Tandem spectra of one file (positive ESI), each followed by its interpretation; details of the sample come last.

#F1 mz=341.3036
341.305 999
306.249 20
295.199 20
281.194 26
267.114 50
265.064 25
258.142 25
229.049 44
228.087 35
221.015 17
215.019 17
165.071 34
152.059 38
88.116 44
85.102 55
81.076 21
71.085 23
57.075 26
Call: Best ion formula, uncertain: C21H41O3+. tR 8.0 min.

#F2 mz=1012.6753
1012.674 999 precursor
995.737 7
953.600 121 C57H87NaO8P+ (C3H9N lost)
829.612 107
Call: A weak lead: PC 52:12, C60H96NO8P, [M+Na]+. Confidence 0.64. tR 7.8 min.

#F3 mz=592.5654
592.564 257 precursor
574.554 999 C38H72NO2+ (H2O lost)
556.546 102 C38H70NO+ (2 H2O lost)
280.264 73 C18H34NO+
262.253 546 C18H32N+
250.252 41 C17H32N+
Call: A weak lead: Cer 38:2;O2, C38H73NO3, [M+H]+. Confidence 0.59. tR 7.6 min.

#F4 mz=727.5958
727.592 999 precursor
709.573 34
686.456 135
667.527 758 C43H71O5+ (C2H8N2 lost)
667.476 33
629.509 49
612.540 32
381.278 38
327.226 70 C17H31N2O4+
88.113 30 C5H14N+
59.063 112
Call: Best ion formula, uncertain: C45H79N2O5+. This ion alone may not settle the call. Confidence 0.70. tR 8.0 min.

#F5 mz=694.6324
694.635 288 precursor
579.531 999 C37H71O4+ (C6H13NO lost)
577.567 123 C42H73+ (CH11NO5 lost)
576.574 43 C38H74NO2+ (C5H10O3 lost)
264.268 44 C18H34N+
100.112 77 C6H14N+
Call: Best ion formula, uncertain: C43H84NO5+. Confidence 0.70. tR 8.0 min.

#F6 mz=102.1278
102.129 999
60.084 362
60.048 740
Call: Best ion formula, uncertain: C6H16N+. May be an in-source fragment. Some main peaks are unassigned, so the spectrum may be mixed. tR 7.8 min.

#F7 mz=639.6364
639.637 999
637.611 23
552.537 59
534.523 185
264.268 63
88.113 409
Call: Low-mass fragments fit 88.113 C5H14N+. Formula candidates: C40H83N2O3+ (55% of fragment height). tR 7.2 min.

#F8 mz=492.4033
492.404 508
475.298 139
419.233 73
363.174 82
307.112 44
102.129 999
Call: Low-mass fragments fit 102.129 C6H16N+. Formula candidates: C30H54NO4+ (45% of fragment height). tR 7.9 min.

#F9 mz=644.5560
644.556 554 precursor
627.533 999 C41H71O4+ (NH3 lost)
627.472 48
609.520 467 C41H69O3+ (H2O + NH3 lost)
459.281 356
387.294 116
385.272 386
361.285 47
361.273 118 C23H37O3+
329.245 115 C22H33O2+
311.234 306
293.226 153 C22H29+
269.234 82
227.180 58 C17H23+
213.162 56
197.126 73
161.137 56
133.084 61
Call: Best ion formula, uncertain: C41H74NO4+. This ion alone may not settle the call. Confidence 0.70. tR 7.9 min.

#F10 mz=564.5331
564.536 227 precursor
546.524 999 C36H68NO2+ (H2O lost)
528.513 133 C36H66NO+ (2 H2O lost)
280.264 112 C18H34NO+
262.253 793 C18H32N+
250.252 76 C17H32N+
Call: A weak lead: Cer 36:2;O2, C36H69NO3, [M+H]+. Confidence 0.58. tR 6.9 min.

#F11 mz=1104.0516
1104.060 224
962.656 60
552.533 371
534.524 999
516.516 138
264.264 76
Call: Best ion formula, uncertain: C70H139N2O6+. Some main peaks are unassigned, so the spectrum may be mixed. tR 7.2 min.

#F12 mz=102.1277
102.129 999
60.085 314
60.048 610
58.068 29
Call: Best ion formula, uncertain: C6H16N+. tR 7.2 min.

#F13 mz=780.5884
780.588 999 precursor
762.580 28 C45H81NO6P+ (H2O lost)
639.571 216 C43H75O3+ (C2H8NO4P lost)
512.312 51 C27H47NO6P+
392.292 318
389.305 652 C25H41O3+
Call: A weak lead: PE O-40:5, C45H82NO7P, [M+H]+. Confidence 0.52. tR 7.7 min.

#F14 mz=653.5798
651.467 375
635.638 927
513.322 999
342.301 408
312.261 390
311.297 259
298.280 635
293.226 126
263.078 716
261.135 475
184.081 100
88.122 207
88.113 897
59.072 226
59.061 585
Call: Best ion formula, uncertain: C39H77N2O5+. This ion alone may not settle the call. tR 8.0 min.

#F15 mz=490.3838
490.389 999 precursor
473.390 30
391.279 34
207.102 32 C12H15O3+
100.113 521 C6H14N+
83.085 42 C6H11+
Call: Best ion formula, uncertain: C30H52NO4+. This scan alone may not settle the call. Confidence 0.70. tR 7.1 min.

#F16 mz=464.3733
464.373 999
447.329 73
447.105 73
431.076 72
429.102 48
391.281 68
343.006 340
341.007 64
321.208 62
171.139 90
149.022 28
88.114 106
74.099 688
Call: Best ion formula, uncertain: C28H50NO4+. This scan alone may not settle the call. tR 7.9 min.

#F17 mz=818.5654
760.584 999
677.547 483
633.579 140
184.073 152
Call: Best ion formula, uncertain: C47H81NO8P+. tR 7.0 min.

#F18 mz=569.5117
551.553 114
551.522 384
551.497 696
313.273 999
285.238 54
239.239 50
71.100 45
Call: Ion formula C35H69O5+; adduct and structure open. This ion alone may not settle the call. tR 7.9 min.

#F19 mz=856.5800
856.580 999 precursor
797.506 164 C45H75NaO8P+ (C3H9N lost)
673.514 144
651.534 14
Call: Ion C48H84NNaO8P+, likely [M+Na]+ of C48H84NO8P; structure open. Class: Glycerophospholipids. Confidence 0.88. tR 6.9 min.

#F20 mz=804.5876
804.587 999 precursor
788.610 13
689.639 54
663.571 103 C45H75O3+ (C2H8NO4P lost)
536.312 28 C29H47NO6P+
413.303 317
392.293 147
Call: A weak lead: PE O-42:7, C47H82NO7P, [M+H]+. Confidence 0.63. tR 7.5 min.

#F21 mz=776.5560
776.556 839 precursor
774.080 48
758.547 120 C45H77NO6P+ (H2O lost)
635.538 622
508.281 181 C27H43NO6P+
466.328 50
392.291 929 C20H43NO4P+
385.272 999
307.299 103 C21H39O+
294.315 95 C20H40N+
Call: A weak lead: PE O-40:7, C45H78NO7P, [M+H]+. Confidence 0.51. tR 7.2 min.

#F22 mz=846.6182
788.612 999 C44H87NO8P+ (C2H2O2 lost)
661.609 120
184.073 109 C5H15NO4P+
Call: Probably PS 40:1, C46H88NO10P, as [M+H]+. Confidence 0.82. tR 7.5 min.

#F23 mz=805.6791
805.676 999 precursor
704.557 12 C39H79NO7P+ (C6H15N lost)
690.644 29 C44H84NO4+ (CH10NO3P lost)
664.576 20
421.329 16
420.322 12 C22H47NO4P+
414.279 21
413.301 11
386.278 25
385.274 22
184.073 250 C5H15NO4P+
143.155 16 C8H19N2+
Call: Best ion formula, uncertain: C45H94N2O7P+. Confidence 0.71. tR 7.6 min.

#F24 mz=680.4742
680.483 129 precursor
663.452 999 C42H64O4P+ (NH3 lost)
607.391 326 C38H56O4P+ (C4H11N lost)
551.327 242 C34H48O4P+ (C8H19N lost)
495.265 200 C30H40O4P+ (C12H27N lost)
439.204 51 C26H32O4P+
Call: Likely Tris(2,4-di-tert-butylphenyl)phosphate, CC(C)(C)c1ccc(OP(=O)(Oc2ccc(C(C)(C)C)cc2C(C)(C)C)Oc2ccc(C(C)(C)C)cc2C(C)(C)C)c(C(C)(C)C)c1 or a close isomer (C42H63O4P, [M+NH4]+). Class: Organic phosphoric acids and derivatives. Confidence 0.78. tR 7.5 min.
Candidates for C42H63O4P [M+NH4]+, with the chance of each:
  0.36 Tris(2,4-di-tert-butylphenyl)phosphate, CC(C)(C)c1ccc(OP(=O)(Oc2ccc(C(C)(C)C)cc2C(C)(C)C)Oc2ccc(C(C)(C)C)cc2C(C)(C)C)c(C(C)(C)C)c1
  0.04 tris(3,5-ditert-butylphenyl) phosphate, CC(C)(C)c1cc(OP(=O)(Oc2cc(C(C)(C)C)cc(C(C)(C)C)c2)Oc2cc(C(C)(C)C)cc(C(C)(C)C)c2)cc(C(C)(C)C)c1
  0.60 not listed

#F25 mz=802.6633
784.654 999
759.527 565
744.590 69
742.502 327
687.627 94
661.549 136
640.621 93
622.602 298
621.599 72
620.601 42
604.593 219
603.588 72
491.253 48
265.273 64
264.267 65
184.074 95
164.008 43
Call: Best ion formula, uncertain: C46H90NO9+. The selected precursor is its M+2 isotope peak. tR 7.6 min.

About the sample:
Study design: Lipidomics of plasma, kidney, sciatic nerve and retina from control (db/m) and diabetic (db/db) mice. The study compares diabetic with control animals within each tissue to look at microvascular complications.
Run type: pooled QC
Title: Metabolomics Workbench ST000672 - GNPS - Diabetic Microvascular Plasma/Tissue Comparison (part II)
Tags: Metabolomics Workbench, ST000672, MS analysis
